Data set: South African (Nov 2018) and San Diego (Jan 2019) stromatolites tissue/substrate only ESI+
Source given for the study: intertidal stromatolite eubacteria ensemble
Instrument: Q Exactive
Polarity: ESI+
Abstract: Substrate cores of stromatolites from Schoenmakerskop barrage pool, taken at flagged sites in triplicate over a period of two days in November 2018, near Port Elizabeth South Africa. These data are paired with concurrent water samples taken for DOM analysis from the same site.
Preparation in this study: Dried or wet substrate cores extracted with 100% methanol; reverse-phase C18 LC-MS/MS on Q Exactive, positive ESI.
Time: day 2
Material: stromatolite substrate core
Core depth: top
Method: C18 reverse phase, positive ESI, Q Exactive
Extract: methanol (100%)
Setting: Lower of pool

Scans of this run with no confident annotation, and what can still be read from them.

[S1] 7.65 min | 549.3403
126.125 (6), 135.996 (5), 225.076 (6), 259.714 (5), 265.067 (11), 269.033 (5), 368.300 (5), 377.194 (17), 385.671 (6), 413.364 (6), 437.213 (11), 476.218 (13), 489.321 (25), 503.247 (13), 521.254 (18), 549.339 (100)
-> C29H50NaO8+; most likely C29H50O8 as [M+Na]+. No structure assigned.

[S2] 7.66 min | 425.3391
81.070 (15, C6H9+), 95.086 (12, C7H11+), 107.086 (7, C8H11+), 109.101 (12, C8H13+), 121.101 (15, C9H13+), 123.117 (7, C9H15+), 133.101 (5, C10H13+), 134.096 (6, C9H12N+), 137.132 (5, C10H17+), 148.112 (11, C10H14N+), 149.096 (11, C10H13O+), 166.123 (18, C10H16NO+), 167.106 (12, C10H15O2+), 175.111 (5, C12H15O+), 176.107 (21, C11H14NO+), 194.118 (76, C11H16NO2+), 212.129 (10, C11H18NO3+), 222.113 (100, C12H16NO3+), 240.123 (67, C12H18NO4+), 278.175 (11), 407.332 (20), 425.341 (49, C24H45N2O4+ precursor)
-> C24H45N2O4+; most likely C24H41NO4 as [M+NH4]+. No structure assigned. Confidence 0.89.

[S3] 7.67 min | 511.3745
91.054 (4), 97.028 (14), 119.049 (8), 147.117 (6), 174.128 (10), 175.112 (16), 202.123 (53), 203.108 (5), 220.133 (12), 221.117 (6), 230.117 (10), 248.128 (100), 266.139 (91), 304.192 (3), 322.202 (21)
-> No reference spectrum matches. Candidate ion formulas, none certain: C28H51N2O6+ 0.76. Under C28H51N2O6+: fragment formulas: 322.202 C18H28NO4+, 266.139 C14H20NO4+, 248.128 C14H18NO3+, 230.117 C14H16NO2+, 221.117 C13H17O3+, 220.133 C13H18NO2+, 203.108 C13H15O2+, 202.123 C13H16NO+, 175.112 C12H15O+, 174.128 C12H16N+, 147.117 C11H15+, 119.049 C8H7O+, 97.028 C5H5O2+.

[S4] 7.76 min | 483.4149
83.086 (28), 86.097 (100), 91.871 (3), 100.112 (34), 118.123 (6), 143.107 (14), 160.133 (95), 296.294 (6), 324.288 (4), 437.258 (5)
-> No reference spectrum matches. Candidate ion formulas, none certain: C28H55N2O4+ 0.77. Top candidate: [M+H]+ of C28H54N2O4. Under C28H55N2O4+: main product ions: 296.294 C19H38NO+, 160.133 C8H18NO2+, 143.107 C8H15O2+, 118.123 C6H16NO+, 100.112 C6H14N+, 86.097 C5H12N+, 83.086 C6H11+.

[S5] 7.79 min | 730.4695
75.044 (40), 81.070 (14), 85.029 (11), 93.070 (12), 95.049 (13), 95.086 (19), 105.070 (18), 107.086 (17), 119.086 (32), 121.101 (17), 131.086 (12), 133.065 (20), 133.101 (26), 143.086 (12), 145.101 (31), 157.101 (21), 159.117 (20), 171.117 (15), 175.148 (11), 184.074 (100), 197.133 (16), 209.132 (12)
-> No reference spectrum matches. Candidate ion formulas, none certain: C45H64NO7+ 0.36. By mass alone: 171.117 C13H15+, 159.117 C12H15+, 157.101 C12H13+, 145.101 C11H13+, 143.086 C11H11+, 133.101 C10H13+, 131.086 C10H11+, 121.101 C9H13+, 119.086 C9H11+, 107.086 C8H11+, 105.070 C8H9+, 95.086 C7H11+, 95.049 C6H7O+, 93.070 C7H9+, 85.029 C4H5O2+, 81.070 C6H9+, 75.044 C3H7O2+.

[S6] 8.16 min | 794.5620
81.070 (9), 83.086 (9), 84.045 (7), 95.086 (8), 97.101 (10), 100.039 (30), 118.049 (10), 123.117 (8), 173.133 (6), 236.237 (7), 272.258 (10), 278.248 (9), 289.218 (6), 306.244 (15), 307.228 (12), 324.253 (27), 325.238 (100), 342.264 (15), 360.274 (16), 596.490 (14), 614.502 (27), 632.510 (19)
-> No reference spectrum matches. Formula: undetermined. Losses from the precursor: C6H10O5 to 632.510. By mass alone: 173.133 C13H17+, 123.117 C9H15+, 118.049 C4H8NO3+, 100.039 C4H6NO2+, 97.101 C7H13+, 95.086 C7H11+, 84.045 C4H6NO+, 83.086 C6H11+, 81.070 C6H9+.

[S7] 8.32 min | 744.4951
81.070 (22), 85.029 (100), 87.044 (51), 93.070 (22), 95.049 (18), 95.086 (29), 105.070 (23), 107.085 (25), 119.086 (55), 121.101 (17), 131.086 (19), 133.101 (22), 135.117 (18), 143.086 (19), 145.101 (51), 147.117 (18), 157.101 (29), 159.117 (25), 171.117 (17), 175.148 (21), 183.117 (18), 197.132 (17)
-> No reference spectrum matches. Candidate ion formulas, none certain: C43H71NO7P+ 0.19. By mass alone: 171.117 C13H15+, 159.117 C12H15+, 157.101 C12H13+, 147.117 C11H15+, 145.101 C11H13+, 143.086 C11H11+, 135.117 C10H15+, 133.101 C10H13+, 131.086 C10H11+, 121.101 C9H13+, 119.086 C9H11+, 107.085 C8H11+, 105.070 C8H9+, 95.086 C7H11+, 95.049 C6H7O+, 93.070 C7H9+, 87.044 C4H7O2+, 85.029 C4H5O2+, 81.070 C6H9+.

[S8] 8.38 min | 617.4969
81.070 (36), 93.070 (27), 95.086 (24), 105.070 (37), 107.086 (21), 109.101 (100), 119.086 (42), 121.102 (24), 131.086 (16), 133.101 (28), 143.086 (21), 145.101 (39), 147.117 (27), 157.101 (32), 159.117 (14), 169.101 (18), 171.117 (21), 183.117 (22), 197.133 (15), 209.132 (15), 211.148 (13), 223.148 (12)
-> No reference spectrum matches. Candidate ion formulas, none certain: C35H69O8+ 0.34. By mass alone: 171.117 C13H15+, 169.101 C13H13+, 159.117 C12H15+, 157.101 C12H13+, 147.117 C11H15+, 145.101 C11H13+, 143.086 C11H11+, 133.101 C10H13+, 131.086 C10H11+, 121.102 C9H13+, 119.086 C9H11+, 109.101 C8H13+, 107.086 C8H11+, 105.070 C8H9+, 95.086 C7H11+, 93.070 C7H9+, 81.070 C6H9+.

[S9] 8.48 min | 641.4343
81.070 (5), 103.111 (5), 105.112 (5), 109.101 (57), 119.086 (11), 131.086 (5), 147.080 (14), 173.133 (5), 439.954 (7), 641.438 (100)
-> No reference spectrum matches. Formula: undetermined. By mass alone: 173.133 C13H17+, 131.086 C10H11+, 119.086 C9H11+, 109.101 C8H13+, 81.070 C6H9+.

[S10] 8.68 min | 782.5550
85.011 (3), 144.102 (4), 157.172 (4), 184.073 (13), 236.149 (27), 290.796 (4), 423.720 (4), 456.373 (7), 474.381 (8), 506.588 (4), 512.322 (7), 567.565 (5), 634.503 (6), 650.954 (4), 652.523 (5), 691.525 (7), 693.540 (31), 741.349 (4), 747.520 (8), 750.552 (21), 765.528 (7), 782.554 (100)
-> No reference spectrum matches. Formula: undetermined. Losses from the precursor: NH3 to 765.528. By mass alone: 144.102 C7H14NO2+.

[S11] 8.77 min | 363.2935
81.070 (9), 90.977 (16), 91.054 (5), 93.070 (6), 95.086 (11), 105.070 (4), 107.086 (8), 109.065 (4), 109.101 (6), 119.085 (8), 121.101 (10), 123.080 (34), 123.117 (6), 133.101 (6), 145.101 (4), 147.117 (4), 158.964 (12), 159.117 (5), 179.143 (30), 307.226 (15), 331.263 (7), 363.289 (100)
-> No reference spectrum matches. Formula: undetermined. By mass alone: 159.117 C12H15+, 147.117 C11H15+, 145.101 C11H13+, 133.101 C10H13+, 123.117 C9H15+, 123.080 C8H11O+, 121.101 C9H13+, 119.085 C9H11+, 109.101 C8H13+, 109.065 C7H9O+, 107.086 C8H11+, 105.070 C8H9+, 95.086 C7H11+, 93.070 C7H9+, 91.054 C7H7+, 81.070 C6H9+.

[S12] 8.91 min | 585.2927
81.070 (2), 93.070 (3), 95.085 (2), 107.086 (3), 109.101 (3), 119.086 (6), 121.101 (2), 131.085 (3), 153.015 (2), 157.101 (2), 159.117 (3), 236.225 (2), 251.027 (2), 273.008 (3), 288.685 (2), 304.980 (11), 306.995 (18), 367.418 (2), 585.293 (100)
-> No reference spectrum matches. Formula: undetermined. By mass alone: 159.117 C12H15+, 157.101 C12H13+, 131.085 C10H11+, 121.101 C9H13+, 119.086 C9H11+, 109.101 C8H13+, 107.086 C8H11+, 95.085 C7H11+, 93.070 C7H9+, 81.070 C6H9+.

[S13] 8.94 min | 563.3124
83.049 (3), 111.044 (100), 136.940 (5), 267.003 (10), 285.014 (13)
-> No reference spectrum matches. Candidate ion formulas, none certain: C33H43N2O6+ 0.45. By mass alone: 111.044 C6H7O2+.

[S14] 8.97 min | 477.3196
125.060 (11, C7H9O2+), 153.055 (14, C8H9O3+), 171.065 (47, C8H11O4+), 231.092 (3), 270.170 (3), 365.194 (7, C18H30NaO6+), 417.082 (3), 417.301 (4, C26H41O4+ (loss of H5NaO2)), 477.320 (100, C26H46NaO6+ precursor)
-> C26H46NaO6+; most likely C26H46O6 as [M+Na]+. No structure assigned. Confidence 0.87.
Possible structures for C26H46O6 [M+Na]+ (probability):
CCCCC(CC)COC(=O)C1CCC(OC(C)=O)CC1C(=O)OCC(CC)CCCC (in silico) 0.06
CCCCC(CC)COC(=O)C1CC(OC(C)=O)CC(C(=O)OCC(CC)CCCC)C1 (in silico) 0.04
none of these 0.90

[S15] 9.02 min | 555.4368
107.049 (6, C7H7O+), 121.064 (3), 162.127 (5, C11H16N+), 163.112 (10, C11H15O+), 180.138 (4, C11H18NO+), 190.123 (20, C12H16NO+), 208.134 (16, C12H18NO2+), 218.117 (7, C13H16NO2+), 236.128 (45, C13H18NO3+), 254.139 (100, C13H20NO4+)
-> Ion formula probably C31H59N2O6+. Confidence 0.57.

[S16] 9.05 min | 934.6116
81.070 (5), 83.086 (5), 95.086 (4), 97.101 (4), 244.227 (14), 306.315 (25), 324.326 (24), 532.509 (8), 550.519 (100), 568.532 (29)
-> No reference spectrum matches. Formula: undetermined. By mass alone: 83.086 C6H11+, 81.070 C6H9+.

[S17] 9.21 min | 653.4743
117.941 (3), 145.064 (3), 173.133 (4, C13H17+), 201.128 (9, C14H17O+), 219.138 (8, C14H19O2+), 228.139 (22, C15H18NO+), 229.124 (4), 246.149 (38, C15H20NO2+), 247.132 (15, C15H19O3+), 256.133 (7, C16H18NO2+), 265.144 (8, C15H21O4+), 274.144 (24, C16H20NO3+), 292.122 (6), 292.154 (100, C16H22NO4+), 310.165 (51, C16H24NO5+), 352.176 (8, C18H26NO6+)
-> Ion formula probably C36H65N2O8+. Confidence 0.70.

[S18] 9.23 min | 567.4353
119.050 (3), 119.086 (3), 133.065 (4), 147.117 (5, C11H15+), 159.117 (3), 174.128 (7, C12H16N+), 175.112 (11, C12H15O+), 202.123 (37, C13H16NO+), 203.106 (4), 220.134 (16, C13H18NO2+), 221.117 (7, C13H17O3+), 230.118 (8, C14H16NO2+), 248.128 (78, C14H18NO3+), 266.139 (100, C14H20NO4+), 378.265 (6, C22H36NO4+)
-> Ion formula probably C32H59N2O6+. Confidence 0.66.

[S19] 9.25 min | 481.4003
121.101 (9, C9H13+), 134.096 (6, C9H12N+), 148.112 (8, C10H14N+), 149.096 (8, C10H13O+), 158.096 (3), 166.123 (16, C10H16NO+), 167.107 (10, C10H15O2+), 176.107 (20, C11H14NO+), 194.118 (64, C11H16NO2+), 212.128 (7, C11H18NO3+), 222.113 (100, C12H16NO3+), 240.123 (59, C12H18NO4+)
-> C28H53N2O4+; most likely C28H49NO4 as [M+NH4]+. No structure assigned. Confidence 0.78.

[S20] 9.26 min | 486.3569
93.070 (3, C7H9+), 95.085 (3, C7H11+), 123.081 (12, C8H11O+), 139.075 (3, C8H11O2+), 149.060 (6, C9H9O2+), 164.211 (2), 167.070 (13, C9H11O3+), 195.065 (56, C10H11O4+), 219.063 (4, C10H12NaO4+), 227.091 (9), 262.107 (4), 351.426 (3), 374.231 (17, C20H33NNaO4+), 486.356 (100, C28H49NNaO4+ precursor)
-> C28H49NNaO4+; most likely C28H49NO4 as [M+Na]+. No structure assigned. This ion alone may not settle the call. Confidence 0.72.

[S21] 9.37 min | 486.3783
93.070 (11, C7H9+), 95.086 (4), 111.080 (3), 121.065 (20, C8H9O+), 123.081 (18, C8H11O+), 139.075 (18, C8H11O2+), 149.060 (31, C9H9O2+), 153.091 (6, C9H13O2+), 167.070 (42, C9H11O3+), 181.086 (10, C10H13O3+), 185.081 (45, C9H13O4+), 195.065 (100, C10H11O4+), 199.097 (8, C10H15O4+), 213.076 (41, C10H13O5+), 227.091 (9, C11H15O5+)
-> C27H52NO6+; most likely C27H48O6 as [M+NH4]+. No structure assigned. This scan alone may not settle the call. Confidence 0.86.

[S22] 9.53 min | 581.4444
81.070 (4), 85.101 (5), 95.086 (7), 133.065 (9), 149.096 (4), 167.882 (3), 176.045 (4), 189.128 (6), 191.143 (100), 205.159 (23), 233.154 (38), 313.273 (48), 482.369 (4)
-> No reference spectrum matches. Candidate ion formulas, none certain: C33H62N2O4P+ 0.17. By mass alone: 95.086 C7H11+.
